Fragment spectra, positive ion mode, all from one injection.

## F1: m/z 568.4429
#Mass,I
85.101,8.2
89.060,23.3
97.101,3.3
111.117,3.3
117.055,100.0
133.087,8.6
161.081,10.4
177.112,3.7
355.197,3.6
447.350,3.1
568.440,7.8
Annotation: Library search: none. No confident formula. By mass alone: 161.081 C7H13O4+, 133.087 C6H13O3+, 117.055 C5H9O3+, 89.060 C4H9O2+, 85.101 C6H13+. Often a marker: 89.060 (polyethylene glycol unit); isomers are possible. Retention 689 s.

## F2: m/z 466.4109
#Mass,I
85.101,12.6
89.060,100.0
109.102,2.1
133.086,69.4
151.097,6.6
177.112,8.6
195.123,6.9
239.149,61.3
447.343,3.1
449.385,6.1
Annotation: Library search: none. No confident formula. By mass alone: 151.097 C6H15O4+, 133.086 C6H13O3+, 89.060 C4H9O2+, 85.101 C6H13+. Often a marker: 133.086 (polyethylene glycol unit), 89.060 (polyethylene glycol unit); isomers are possible. Retention 692 s.

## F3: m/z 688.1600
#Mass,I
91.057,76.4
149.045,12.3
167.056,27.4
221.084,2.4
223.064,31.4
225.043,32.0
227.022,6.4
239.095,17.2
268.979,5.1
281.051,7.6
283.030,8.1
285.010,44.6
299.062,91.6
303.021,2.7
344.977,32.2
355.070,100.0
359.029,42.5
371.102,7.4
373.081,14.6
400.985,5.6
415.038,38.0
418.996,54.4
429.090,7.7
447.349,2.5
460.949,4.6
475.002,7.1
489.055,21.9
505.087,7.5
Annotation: Reads as siloxane background ion. Estimated probability 0.95. Retention 691 s.

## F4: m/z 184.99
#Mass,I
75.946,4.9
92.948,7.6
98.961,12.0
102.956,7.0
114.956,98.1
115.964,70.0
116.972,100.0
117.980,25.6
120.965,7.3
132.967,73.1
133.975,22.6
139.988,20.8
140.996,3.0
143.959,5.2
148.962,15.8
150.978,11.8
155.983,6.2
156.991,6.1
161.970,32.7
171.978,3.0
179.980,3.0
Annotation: Reads as inorganic or metal-containing ion. Estimated probability 0.80. Retention 700 s.

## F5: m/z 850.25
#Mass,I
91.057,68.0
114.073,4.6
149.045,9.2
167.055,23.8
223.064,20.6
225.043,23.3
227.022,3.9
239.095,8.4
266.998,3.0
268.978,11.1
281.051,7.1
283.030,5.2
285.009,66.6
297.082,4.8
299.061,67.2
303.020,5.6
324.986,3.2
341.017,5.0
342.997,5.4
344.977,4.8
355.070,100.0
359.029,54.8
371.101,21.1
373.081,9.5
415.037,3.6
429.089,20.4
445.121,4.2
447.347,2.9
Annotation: Reads as siloxane background ion. Estimated probability 0.95. Retention 695 s.

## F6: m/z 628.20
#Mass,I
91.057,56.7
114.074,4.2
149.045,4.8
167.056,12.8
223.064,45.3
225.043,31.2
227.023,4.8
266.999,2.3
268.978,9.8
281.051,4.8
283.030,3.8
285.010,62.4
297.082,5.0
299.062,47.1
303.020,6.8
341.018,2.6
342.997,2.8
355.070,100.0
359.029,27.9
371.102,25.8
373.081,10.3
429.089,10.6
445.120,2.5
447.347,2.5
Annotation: Reads as siloxane background ion. Estimated probability 0.95. Retention 690 s.

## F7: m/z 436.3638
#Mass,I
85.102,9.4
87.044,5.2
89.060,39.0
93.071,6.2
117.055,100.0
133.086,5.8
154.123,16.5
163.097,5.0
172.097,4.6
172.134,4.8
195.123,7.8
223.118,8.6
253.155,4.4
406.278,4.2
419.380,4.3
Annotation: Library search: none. No confident formula. By mass alone: 154.123 C9H16NO+, 133.086 C6H13O3+, 117.055 C5H9O3+, 89.060 C4H9O2+, 87.044 C4H7O2+, 85.102 C6H13+. Often a marker: 89.060 (polyethylene glycol unit); isomers are possible. Retention 694 s.

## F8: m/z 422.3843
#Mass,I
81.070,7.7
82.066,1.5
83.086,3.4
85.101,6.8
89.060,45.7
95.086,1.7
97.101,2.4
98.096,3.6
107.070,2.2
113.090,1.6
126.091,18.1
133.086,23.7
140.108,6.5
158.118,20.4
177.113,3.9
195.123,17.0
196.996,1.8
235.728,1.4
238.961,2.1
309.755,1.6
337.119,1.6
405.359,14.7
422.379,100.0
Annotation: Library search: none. No confident formula. By mass alone: 158.118 C8H16NO2+, 133.086 C6H13O3+, 126.091 C7H12NO+, 98.096 C6H12N+, 97.101 C7H13+, 89.060 C4H9O2+, 85.101 C6H13+, 83.086 C6H11+, 81.070 C6H9+. Often a marker: 133.086 (polyethylene glycol unit), 89.060 (polyethylene glycol unit); isomers are possible. Retention 697 s.

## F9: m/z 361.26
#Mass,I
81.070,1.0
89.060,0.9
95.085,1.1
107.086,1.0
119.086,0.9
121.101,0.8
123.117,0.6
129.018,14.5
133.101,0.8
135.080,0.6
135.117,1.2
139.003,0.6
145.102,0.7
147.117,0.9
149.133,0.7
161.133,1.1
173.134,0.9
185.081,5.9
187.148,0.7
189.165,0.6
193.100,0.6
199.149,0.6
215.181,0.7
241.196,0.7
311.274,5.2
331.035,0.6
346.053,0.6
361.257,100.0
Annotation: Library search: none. No confident formula. By mass alone: 161.133 C12H17+, 149.133 C11H17+, 147.117 C11H15+, 135.117 C10H15+, 133.101 C10H13+, 129.018 C5H5O4+, 121.101 C9H13+, 119.086 C9H11+, 107.086 C8H11+, 95.085 C7H11+, 89.060 C4H9O2+, 81.070 C6H9+. Retention 685 s.

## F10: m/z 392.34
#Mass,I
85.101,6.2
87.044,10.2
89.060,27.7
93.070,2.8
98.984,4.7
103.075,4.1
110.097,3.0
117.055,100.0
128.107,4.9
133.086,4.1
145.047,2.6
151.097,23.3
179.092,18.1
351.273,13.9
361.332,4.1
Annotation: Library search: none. No confident formula. By mass alone: 151.097 C6H15O4+, 117.055 C5H9O3+, 89.060 C4H9O2+, 87.044 C4H7O2+, 85.101 C6H13+. Often a marker: 89.060 (polyethylene glycol unit); isomers are possible. Retention 695 s.

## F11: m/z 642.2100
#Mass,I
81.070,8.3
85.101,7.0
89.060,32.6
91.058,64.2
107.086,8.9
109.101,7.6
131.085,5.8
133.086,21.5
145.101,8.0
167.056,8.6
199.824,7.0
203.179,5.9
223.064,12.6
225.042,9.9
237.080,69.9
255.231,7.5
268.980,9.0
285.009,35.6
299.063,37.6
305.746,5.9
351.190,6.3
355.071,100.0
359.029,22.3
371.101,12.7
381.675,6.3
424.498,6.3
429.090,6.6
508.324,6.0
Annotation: Reads as siloxane background ion. Estimated probability 0.95. Retention 687 s.

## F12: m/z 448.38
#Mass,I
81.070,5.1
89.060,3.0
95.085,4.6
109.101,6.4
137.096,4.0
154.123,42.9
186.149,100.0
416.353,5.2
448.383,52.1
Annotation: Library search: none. No confident formula. By mass alone: 154.123 C9H16NO+, 109.101 C8H13+, 81.070 C6H9+. Retention 695 s.

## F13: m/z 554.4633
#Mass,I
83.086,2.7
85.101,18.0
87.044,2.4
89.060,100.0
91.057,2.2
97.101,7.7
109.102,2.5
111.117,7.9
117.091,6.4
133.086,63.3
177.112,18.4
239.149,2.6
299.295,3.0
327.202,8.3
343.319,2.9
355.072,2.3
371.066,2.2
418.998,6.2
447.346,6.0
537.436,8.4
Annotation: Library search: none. No confident formula. By mass alone: 133.086 C6H13O3+, 117.091 C6H13O2+, 111.117 C8H15+, 97.101 C7H13+, 89.060 C4H9O2+, 85.101 C6H13+. Often a marker: 133.086 (polyethylene glycol unit), 89.060 (polyethylene glycol unit); isomers are possible. Retention 694 s.

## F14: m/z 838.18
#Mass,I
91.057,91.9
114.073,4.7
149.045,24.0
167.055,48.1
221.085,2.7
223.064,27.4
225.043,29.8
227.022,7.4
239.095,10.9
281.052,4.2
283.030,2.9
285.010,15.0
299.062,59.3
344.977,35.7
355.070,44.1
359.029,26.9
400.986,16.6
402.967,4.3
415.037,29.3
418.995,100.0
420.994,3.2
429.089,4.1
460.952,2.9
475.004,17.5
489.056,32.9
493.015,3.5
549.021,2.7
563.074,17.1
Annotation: Reads as siloxane background ion. Estimated probability 0.95. Retention 699 s.

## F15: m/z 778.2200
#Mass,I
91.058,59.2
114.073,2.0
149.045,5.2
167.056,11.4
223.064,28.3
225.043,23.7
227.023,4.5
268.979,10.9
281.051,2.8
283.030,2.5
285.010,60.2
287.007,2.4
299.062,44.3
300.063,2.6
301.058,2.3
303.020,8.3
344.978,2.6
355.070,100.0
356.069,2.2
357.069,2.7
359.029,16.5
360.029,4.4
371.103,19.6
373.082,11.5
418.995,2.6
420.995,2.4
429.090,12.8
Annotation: Reads as siloxane background ion. Estimated probability 0.95. Retention 686 s.

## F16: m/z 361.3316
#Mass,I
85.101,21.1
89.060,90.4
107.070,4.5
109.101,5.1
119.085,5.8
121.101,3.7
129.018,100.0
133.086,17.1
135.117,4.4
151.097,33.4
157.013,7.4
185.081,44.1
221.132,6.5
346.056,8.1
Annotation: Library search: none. No confident formula. By mass alone: 157.013 C6H5O5+, 151.097 C6H15O4+, 133.086 C6H13O3+, 129.018 C5H5O4+, 119.085 C9H11+, 109.101 C8H13+, 89.060 C4H9O2+, 85.101 C6H13+. Often a marker: 133.086 (polyethylene glycol unit), 89.060 (polyethylene glycol unit); isomers are possible. Retention 697 s.

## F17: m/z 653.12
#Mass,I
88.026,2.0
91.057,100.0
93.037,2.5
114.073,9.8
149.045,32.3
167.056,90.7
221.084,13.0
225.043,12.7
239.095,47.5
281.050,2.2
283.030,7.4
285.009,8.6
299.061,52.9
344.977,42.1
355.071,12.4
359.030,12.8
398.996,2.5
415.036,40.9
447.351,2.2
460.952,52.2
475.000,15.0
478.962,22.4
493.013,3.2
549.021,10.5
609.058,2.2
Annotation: Reads as siloxane background ion. Estimated probability 0.95. Retention 696 s.

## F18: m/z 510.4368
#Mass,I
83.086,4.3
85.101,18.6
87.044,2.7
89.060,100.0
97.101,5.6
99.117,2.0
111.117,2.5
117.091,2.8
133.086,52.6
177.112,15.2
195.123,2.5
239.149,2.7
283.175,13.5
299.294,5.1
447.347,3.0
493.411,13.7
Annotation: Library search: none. No confident formula. By mass alone: 133.086 C6H13O3+, 97.101 C7H13+, 89.060 C4H9O2+, 85.101 C6H13+. Often a marker: 133.086 (polyethylene glycol unit), 89.060 (polyethylene glycol unit); isomers are possible. Retention 693 s.

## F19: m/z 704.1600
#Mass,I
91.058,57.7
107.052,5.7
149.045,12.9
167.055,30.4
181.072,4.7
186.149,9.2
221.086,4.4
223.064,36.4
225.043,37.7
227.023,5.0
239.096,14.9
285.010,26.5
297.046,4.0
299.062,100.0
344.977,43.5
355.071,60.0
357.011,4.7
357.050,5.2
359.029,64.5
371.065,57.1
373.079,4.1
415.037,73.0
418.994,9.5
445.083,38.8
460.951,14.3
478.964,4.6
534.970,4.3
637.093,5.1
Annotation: Reads as siloxane background ion. Estimated probability 0.95. Retention 691 s.

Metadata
Source given for the study: environmental samples
Acquired on: Q Exactive
Study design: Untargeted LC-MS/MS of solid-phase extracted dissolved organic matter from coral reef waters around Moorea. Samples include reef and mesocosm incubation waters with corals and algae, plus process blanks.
Setting: coral reef, Moorea
Material: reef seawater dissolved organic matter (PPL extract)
Extract: solid-phase extraction (PPL)
Study: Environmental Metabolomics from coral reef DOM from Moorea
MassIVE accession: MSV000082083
